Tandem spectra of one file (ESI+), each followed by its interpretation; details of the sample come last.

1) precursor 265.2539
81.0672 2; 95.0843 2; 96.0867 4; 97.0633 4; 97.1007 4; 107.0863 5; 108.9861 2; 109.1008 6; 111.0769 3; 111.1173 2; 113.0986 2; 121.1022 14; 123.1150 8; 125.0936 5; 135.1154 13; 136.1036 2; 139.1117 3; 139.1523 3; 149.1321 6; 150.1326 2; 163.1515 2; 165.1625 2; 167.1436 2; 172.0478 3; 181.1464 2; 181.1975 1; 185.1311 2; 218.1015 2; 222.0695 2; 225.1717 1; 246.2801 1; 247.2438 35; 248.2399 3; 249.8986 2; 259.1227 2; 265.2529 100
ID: Composition C18H33O+; not identified further. tR 8.5 min.

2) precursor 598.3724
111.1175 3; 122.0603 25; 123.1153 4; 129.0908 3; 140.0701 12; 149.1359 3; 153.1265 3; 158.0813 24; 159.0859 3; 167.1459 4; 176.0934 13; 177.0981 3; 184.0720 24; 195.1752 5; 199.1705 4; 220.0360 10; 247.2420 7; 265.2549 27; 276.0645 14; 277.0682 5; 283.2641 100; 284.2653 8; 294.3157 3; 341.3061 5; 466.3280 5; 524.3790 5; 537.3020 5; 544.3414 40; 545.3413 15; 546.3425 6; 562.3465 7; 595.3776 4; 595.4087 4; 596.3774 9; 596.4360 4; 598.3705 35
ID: Losses from the precursor: 3 H2O to 544.3414. By mass alone: 158.0813 C7H12NO3+, 122.0603 C7H8NO+. Formula: undetermined. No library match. tR 8.5 min.

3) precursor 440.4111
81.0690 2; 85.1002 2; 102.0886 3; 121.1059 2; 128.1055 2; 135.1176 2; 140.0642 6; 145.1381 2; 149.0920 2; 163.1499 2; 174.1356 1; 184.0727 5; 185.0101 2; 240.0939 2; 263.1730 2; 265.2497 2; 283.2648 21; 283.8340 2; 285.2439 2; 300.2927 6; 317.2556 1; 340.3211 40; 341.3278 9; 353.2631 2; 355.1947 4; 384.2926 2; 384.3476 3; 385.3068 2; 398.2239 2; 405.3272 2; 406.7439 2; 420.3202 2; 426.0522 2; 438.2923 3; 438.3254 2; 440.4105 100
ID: Tentative composition C27H54NO3+. tR 8.5 min.
Peak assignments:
  81.0690 C6H9+
  85.1002 C6H13+
  135.1176 C10H15+
  283.2648 C18H35O2+
  285.2439 C17H33O3+
  340.3211 C21H42NO2+
  384.3476 C23H46NO3+ loss of C4H8
  440.4105 C27H54NO3+ precursor

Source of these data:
Sample origin: Mus musculus
Mass spectrometer: maXis
Preparation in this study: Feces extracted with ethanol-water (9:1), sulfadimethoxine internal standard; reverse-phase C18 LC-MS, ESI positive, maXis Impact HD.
Genotype: Iga knockout
Time: 11 months
Extract: ethanol-water (9:1)
Method: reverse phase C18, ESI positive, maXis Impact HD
Strain: C57Bl/6
Health: obese no IgA
Antibiotics: none
Treatment: high-fat diet
Material: feces
Title: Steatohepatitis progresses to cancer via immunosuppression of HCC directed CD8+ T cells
